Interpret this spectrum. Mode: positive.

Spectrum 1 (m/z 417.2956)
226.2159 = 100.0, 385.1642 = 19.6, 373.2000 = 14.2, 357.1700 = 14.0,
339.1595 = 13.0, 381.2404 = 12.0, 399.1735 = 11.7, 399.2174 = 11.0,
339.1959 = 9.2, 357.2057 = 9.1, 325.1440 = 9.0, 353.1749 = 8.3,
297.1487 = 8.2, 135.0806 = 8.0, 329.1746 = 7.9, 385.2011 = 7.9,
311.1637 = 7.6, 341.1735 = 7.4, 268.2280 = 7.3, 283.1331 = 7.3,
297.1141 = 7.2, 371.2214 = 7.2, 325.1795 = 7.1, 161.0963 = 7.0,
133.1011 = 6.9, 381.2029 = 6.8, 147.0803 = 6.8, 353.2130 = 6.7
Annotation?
Unassigned. It comes off at 7.8 min.

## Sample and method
Source given for the study: environmental samples
Mass spectrometer: LTQ Orbitrap Elite
Material: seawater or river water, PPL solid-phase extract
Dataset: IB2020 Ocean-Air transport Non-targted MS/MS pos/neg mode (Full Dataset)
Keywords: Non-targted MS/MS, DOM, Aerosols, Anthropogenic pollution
